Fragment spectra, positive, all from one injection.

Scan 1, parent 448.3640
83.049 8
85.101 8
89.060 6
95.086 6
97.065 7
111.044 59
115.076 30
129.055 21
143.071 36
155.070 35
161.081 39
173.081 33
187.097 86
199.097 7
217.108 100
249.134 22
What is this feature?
Small ions: 143.071 C7H11O3+, 129.055 C6H9O3+, 115.076 C6H11O2+, 111.044 C6H7O2+, 97.065 C6H9O+, 95.086 C7H11+, 89.060 C4H9O2+, 85.101 C6H13+, 83.049 C5H7O+. RT 691 s.

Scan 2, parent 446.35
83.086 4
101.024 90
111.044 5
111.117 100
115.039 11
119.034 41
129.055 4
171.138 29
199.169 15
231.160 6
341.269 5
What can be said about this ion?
Small ions: 115.039 C5H7O3+, 111.117 C8H15+, 111.044 C6H7O2+, 101.024 C4H5O3+. RT 687 s.

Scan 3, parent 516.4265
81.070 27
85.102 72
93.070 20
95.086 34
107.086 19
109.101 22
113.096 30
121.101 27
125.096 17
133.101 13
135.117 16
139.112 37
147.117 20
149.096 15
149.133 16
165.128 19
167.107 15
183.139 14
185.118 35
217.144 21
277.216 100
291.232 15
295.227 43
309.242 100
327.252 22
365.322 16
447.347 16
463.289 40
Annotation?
Small ions: 165.128 C11H17O+, 149.133 C11H17+, 149.096 C10H13O+, 147.117 C11H15+, 135.117 C10H15+, 133.101 C10H13+, 125.096 C8H13O+, 121.101 C9H13+, 113.096 C7H13O+, 109.101 C8H13+, 107.086 C8H11+, 95.086 C7H11+, 93.070 C7H9+, 85.102 C6H13+, 81.070 C6H9+. RT 695 s.

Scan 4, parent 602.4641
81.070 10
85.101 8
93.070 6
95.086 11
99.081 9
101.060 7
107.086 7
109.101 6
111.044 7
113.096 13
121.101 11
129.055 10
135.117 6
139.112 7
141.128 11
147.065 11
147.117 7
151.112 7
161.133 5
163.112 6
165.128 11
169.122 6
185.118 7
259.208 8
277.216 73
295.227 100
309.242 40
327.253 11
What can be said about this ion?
Small ions: 165.128 C11H17O+, 163.112 C11H15O+, 161.133 C12H17+, 151.112 C10H15O+, 147.117 C11H15+, 141.128 C9H17O+, 139.112 C9H15O+, 135.117 C10H15+, 129.055 C6H9O3+, 121.101 C9H13+, 113.096 C7H13O+, 109.101 C8H13+, 107.086 C8H11+, 99.081 C6H11O+, 95.086 C7H11+, 93.070 C7H9+, 85.101 C6H13+, 81.070 C6H9+. RT 691 s.

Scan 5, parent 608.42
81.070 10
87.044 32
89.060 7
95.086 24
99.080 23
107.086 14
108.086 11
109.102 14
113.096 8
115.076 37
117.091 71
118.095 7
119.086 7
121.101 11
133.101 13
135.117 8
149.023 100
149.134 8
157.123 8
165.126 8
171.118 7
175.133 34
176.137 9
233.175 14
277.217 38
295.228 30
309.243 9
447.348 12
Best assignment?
Small ions: 157.123 C9H17O2+, 149.134 C11H17+, 135.117 C10H15+, 133.101 C10H13+, 121.101 C9H13+, 119.086 C9H11+, 117.091 C6H13O2+, 115.076 C6H11O2+, 113.096 C7H13O+, 109.102 C8H13+, 107.086 C8H11+, 95.086 C7H11+, 89.060 C4H9O2+, 87.044 C4H7O2+, 81.070 C6H9+. RT 686 s.

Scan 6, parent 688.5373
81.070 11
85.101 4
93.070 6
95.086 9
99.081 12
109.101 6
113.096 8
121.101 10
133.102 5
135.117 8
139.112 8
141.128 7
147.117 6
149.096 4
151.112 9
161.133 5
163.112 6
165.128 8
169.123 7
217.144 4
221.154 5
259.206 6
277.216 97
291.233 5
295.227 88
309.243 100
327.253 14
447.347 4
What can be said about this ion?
Small ions: 169.123 C10H17O2+, 165.128 C11H17O+, 163.112 C11H15O+, 161.133 C12H17+, 147.117 C11H15+, 141.128 C9H17O+, 135.117 C10H15+, 121.101 C9H13+, 113.096 C7H13O+, 109.101 C8H13+, 99.081 C6H11O+, 95.086 C7H11+, 93.070 C7H9+, 81.070 C6H9+. RT 690 s.

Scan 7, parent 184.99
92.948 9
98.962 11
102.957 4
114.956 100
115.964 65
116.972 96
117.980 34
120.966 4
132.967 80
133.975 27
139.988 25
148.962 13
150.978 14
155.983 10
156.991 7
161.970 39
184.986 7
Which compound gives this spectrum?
Reads as inorganic or metal-containing ion. Confidence 0.80. RT 689 s.

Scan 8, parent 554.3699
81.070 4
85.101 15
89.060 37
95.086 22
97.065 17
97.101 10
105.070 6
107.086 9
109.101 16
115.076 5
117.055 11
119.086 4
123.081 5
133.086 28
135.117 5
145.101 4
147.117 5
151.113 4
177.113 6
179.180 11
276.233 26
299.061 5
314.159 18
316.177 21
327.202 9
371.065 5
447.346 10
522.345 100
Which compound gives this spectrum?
Small ions: 133.086 C6H13O3+, 123.081 C8H11O+, 117.055 C5H9O3+, 109.101 C8H13+, 107.086 C8H11+, 105.070 C8H9+, 97.101 C7H13+, 97.065 C6H9O+, 95.086 C7H11+, 89.060 C4H9O2+, 85.101 C6H13+. Commonly read as 133.086 (polyethylene glycol unit), 89.060 (polyethylene glycol unit), though other structures fit. RT 686 s.

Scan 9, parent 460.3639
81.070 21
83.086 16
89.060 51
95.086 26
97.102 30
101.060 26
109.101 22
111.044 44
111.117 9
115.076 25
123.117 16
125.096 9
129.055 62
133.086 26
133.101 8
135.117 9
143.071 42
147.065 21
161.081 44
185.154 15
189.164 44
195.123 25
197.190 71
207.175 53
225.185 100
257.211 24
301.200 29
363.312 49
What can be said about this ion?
Small ions: 143.071 C7H11O3+, 135.117 C10H15+, 133.101 C10H13+, 125.096 C8H13O+, 123.117 C9H15+, 115.076 C6H11O2+, 111.117 C8H15+, 111.044 C6H7O2+, 109.101 C8H13+, 101.060 C5H9O2+, 97.102 C7H13+, 95.086 C7H11+, 89.060 C4H9O2+, 83.086 C6H11+, 81.070 C6H9+. Commonly read as 89.060 (polyethylene glycol unit), though other structures fit. RT 692 s.

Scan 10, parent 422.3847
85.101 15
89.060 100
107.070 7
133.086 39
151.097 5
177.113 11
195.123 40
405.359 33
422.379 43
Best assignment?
Small ions: 133.086 C6H13O3+, 107.070 C4H11O3+, 89.060 C4H9O2+, 85.101 C6H13+. Commonly read as 133.086 (polyethylene glycol unit), 89.060 (polyethylene glycol unit), though other structures fit. RT 698 s.

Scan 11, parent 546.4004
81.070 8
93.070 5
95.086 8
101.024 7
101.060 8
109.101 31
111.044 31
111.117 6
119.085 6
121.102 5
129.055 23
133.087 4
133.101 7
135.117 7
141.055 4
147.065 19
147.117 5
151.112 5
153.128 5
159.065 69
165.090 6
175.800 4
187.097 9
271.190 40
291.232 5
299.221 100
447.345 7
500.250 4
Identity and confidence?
Small ions: 135.117 C10H15+, 133.101 C10H13+, 129.055 C6H9O3+, 119.085 C9H11+, 111.117 C8H15+, 109.101 C8H13+, 101.060 C5H9O2+, 101.024 C4H5O3+, 95.086 C7H11+, 81.070 C6H9+. RT 698 s.

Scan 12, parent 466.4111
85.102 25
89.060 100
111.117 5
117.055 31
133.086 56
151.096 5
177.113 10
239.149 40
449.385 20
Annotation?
Small ions: 117.055 C5H9O3+, 89.060 C4H9O2+, 85.102 C6H13+. Commonly read as 89.060 (polyethylene glycol unit), though other structures fit. RT 687 s.

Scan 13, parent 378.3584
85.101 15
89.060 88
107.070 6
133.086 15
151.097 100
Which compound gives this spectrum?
Small ions: 133.086 C6H13O3+, 107.070 C4H11O3+, 89.060 C4H9O2+, 85.101 C6H13+. Commonly read as 89.060 (polyethylene glycol unit), though other structures fit. RT 692 s.

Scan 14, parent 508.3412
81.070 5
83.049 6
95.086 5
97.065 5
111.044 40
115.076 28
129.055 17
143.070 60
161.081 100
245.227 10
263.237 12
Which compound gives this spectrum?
Small ions: 143.070 C7H11O3+, 115.076 C6H11O2+, 111.044 C6H7O2+, 83.049 C5H7O+. RT 689 s.

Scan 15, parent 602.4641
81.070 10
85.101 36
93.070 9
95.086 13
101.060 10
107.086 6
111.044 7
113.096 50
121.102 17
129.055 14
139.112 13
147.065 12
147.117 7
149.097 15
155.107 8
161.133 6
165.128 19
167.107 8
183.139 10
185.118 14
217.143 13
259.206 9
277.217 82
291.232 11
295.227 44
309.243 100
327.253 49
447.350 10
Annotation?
Small ions: 165.128 C11H17O+, 161.133 C12H17+, 155.107 C9H15O2+, 149.097 C10H13O+, 147.117 C11H15+, 121.102 C9H13+, 111.044 C6H7O2+, 107.086 C8H11+, 101.060 C5H9O2+, 95.086 C7H11+, 93.070 C7H9+, 85.101 C6H13+, 81.070 C6H9+. RT 685 s.

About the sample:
Source given for the study: environmental samples
Instrument: Q Exactive
Preparation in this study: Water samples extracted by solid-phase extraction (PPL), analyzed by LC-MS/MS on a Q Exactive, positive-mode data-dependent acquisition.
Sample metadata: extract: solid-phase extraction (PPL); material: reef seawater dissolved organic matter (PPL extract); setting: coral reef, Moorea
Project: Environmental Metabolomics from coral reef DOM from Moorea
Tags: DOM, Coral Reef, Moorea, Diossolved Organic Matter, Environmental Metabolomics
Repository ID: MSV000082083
